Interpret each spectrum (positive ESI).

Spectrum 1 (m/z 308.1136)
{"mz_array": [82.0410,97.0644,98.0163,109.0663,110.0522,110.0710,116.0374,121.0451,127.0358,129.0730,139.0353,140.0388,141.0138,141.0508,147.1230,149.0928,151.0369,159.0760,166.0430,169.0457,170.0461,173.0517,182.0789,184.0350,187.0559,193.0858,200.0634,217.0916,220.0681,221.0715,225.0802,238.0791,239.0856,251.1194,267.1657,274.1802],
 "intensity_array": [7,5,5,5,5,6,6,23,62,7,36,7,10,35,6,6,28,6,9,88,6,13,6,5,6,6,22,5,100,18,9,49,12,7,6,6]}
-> By mass alone: 110.0710 C5H8N3+. RT = 155 s

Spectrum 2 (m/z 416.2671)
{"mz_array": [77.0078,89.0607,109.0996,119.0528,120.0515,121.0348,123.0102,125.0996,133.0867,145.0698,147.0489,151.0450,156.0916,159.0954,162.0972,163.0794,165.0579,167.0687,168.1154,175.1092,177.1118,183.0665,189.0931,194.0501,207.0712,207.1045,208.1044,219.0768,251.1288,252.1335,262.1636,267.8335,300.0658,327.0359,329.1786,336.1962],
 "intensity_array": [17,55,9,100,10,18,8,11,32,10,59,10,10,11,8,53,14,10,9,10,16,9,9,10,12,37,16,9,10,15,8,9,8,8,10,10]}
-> By mass alone: 89.0607 C4H9O2+. RT = 203 s

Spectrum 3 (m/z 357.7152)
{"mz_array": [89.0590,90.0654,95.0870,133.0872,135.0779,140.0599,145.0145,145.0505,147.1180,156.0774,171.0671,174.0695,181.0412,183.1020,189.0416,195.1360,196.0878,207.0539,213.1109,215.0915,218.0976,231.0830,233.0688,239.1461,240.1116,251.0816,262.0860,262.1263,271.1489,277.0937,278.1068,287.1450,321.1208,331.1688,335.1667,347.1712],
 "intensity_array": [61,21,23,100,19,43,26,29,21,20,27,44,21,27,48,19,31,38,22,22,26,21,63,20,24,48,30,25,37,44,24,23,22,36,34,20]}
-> By mass alone: 89.0590 C4H9O2+. RT = 232 s

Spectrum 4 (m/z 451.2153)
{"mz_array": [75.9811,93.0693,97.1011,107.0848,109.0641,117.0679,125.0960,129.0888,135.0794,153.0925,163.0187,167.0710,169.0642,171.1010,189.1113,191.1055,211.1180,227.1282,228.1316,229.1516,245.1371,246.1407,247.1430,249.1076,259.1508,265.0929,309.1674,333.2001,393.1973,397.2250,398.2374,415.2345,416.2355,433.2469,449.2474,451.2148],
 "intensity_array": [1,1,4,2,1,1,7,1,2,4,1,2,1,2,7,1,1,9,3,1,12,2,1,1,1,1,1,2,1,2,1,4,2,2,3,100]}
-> By mass alone: 107.0848 C8H11+, 97.1011 C7H13+, 93.0693 C7H9+. RT = 262 s

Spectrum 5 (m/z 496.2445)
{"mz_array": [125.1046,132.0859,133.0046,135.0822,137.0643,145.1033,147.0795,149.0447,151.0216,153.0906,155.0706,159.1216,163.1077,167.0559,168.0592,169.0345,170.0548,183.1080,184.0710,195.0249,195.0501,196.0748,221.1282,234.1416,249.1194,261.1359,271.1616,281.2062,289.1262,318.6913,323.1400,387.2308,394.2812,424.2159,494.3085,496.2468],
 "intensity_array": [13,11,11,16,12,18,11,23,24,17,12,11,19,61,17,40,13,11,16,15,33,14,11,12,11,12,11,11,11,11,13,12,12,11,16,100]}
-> By mass alone: 163.1077 C6H15N2O3+, 155.0706 C8H11O3+. RT = 266 s

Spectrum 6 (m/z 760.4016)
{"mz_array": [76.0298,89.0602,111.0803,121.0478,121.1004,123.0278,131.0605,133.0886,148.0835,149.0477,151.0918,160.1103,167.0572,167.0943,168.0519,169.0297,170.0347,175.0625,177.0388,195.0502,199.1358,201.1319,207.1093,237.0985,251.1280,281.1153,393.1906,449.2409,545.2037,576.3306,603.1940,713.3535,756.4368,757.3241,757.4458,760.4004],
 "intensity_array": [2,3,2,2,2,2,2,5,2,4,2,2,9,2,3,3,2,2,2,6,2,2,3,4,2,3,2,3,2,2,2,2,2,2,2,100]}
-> By mass alone: 131.0605 C8H7N2+, 121.1004 C9H13+, 89.0602 C4H9O2+. RT = 275 s

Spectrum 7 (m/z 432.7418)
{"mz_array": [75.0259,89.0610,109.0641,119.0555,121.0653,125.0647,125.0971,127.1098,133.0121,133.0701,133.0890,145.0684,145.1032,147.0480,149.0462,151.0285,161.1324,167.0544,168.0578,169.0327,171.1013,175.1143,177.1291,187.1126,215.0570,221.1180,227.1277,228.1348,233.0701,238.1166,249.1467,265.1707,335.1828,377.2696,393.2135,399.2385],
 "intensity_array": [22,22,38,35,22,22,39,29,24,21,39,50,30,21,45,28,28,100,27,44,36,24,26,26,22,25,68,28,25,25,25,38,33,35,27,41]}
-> By mass alone: 161.1324 C12H17+, 125.0971 C8H13O+, 121.0653 C8H9O+. RT = 279 s

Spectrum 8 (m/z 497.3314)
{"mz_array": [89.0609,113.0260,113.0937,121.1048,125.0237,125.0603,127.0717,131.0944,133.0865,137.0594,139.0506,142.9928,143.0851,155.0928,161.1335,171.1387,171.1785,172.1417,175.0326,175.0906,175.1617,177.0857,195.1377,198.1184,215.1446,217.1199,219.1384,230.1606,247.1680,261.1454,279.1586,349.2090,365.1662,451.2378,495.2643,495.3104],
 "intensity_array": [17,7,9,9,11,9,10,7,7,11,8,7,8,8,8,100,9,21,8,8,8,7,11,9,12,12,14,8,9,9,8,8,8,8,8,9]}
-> By mass alone: 171.1387 C10H19O2+, 161.1335 C12H17+, 143.0851 C11H11+, 125.0603 C7H9O2+, 125.0237 C6H5O3+. RT = 296 s

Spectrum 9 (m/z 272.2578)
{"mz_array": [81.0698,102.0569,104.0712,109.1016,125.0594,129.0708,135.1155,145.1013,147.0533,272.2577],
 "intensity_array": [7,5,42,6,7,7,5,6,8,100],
 "ion": ["C6H9+","","C4H10NO2+","C8H13+","","","","","","precursor"]}
-> C16H34NO2+; most likely C16H33NO2 as [M+H]+. No structure assigned. RT = 299 s.
Ranked candidates for C16H33NO2 [M+H]+: 0.15 2-(Dodecyldimethylammonio)acetate, CCCCCCCCCCCC[N+](C)(C)CC(=O)[O-]; 0.85 none of these

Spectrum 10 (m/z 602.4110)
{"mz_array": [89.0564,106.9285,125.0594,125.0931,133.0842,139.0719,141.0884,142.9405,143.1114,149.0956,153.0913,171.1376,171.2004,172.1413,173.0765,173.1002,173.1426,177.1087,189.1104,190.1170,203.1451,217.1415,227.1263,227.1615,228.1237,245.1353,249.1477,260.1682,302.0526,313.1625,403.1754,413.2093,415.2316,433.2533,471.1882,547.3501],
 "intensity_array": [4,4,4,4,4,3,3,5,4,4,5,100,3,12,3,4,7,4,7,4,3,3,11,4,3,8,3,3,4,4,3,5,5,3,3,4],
 "ion": ["","","C7H9O2+","","","","","","","","C9H13O2+","C10H19O2+","","","","","","","","","","","","","","","","","","","","","","","",""]}
-> Tentative composition C28H60NO12+. RT = 299 s.
Ranked candidates for C28H56O12 [M+NH4]+: 0.13 CCCCCCCC(=O)OCCOCCOCCOCCOCCOCCOCCOCCOCCOCCO; 0.87 none of these

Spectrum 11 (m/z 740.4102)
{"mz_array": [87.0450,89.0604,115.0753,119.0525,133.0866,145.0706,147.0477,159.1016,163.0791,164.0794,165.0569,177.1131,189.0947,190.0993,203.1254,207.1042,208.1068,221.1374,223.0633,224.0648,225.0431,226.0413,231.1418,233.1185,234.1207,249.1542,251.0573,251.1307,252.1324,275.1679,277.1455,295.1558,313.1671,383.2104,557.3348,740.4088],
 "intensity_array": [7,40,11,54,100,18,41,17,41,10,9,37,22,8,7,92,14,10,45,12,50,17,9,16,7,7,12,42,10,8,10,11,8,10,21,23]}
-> By mass alone: 89.0604 C4H9O2+, 87.0450 C4H7O2+. RT = 318 s

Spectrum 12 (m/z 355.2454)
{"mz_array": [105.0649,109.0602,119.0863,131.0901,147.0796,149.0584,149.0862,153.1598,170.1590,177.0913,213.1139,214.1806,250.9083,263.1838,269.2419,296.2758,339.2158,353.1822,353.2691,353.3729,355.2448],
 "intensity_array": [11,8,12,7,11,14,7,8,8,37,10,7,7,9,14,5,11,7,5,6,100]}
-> By mass alone: 119.0863 C9H11+, 105.0649 C3H9N2O2+. RT = 376 s

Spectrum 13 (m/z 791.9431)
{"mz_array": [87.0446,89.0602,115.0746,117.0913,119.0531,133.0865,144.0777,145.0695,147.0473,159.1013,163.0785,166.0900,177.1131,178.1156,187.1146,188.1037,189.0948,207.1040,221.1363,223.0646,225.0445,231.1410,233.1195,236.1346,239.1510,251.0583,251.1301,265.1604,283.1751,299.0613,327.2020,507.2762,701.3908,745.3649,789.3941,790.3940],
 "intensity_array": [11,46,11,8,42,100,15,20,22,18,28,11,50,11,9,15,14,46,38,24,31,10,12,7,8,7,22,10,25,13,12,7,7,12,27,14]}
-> By mass alone: 117.0913 C6H13O2+, 89.0602 C4H9O2+, 87.0446 C4H7O2+. RT = 379 s

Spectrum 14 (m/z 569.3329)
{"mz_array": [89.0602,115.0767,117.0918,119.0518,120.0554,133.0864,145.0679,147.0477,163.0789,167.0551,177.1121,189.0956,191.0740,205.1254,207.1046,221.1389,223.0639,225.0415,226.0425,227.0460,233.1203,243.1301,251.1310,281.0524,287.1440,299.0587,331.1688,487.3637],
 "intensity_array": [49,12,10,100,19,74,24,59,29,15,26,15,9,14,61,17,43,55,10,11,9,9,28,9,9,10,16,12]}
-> By mass alone: 117.0918 C6H13O2+, 89.0602 C4H9O2+. RT = 386 s

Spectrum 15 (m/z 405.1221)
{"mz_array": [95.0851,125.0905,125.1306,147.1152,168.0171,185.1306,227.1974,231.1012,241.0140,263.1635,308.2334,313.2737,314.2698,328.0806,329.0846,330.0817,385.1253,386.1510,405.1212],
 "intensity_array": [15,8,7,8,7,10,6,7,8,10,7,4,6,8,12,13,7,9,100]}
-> Composition C22H23NaO4P+; not identified further. This ion alone may not settle the call. RT = 406 s

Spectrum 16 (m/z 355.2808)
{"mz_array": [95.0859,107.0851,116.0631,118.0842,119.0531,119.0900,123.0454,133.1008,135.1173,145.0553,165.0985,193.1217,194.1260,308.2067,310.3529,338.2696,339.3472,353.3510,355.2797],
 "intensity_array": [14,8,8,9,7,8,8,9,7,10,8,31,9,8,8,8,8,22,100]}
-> By mass alone: 135.1173 C10H15+, 107.0851 C8H11+, 95.0859 C7H11+. RT = 411 s

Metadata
Species: Homo sapiens
Acquired on: maXis
Treatment: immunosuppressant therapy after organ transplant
Material: hand skin swab
Side: Right
Extract: methanol 100%
Time: clinic visit
Clinical group: transplant recipients, chronic illness
Method: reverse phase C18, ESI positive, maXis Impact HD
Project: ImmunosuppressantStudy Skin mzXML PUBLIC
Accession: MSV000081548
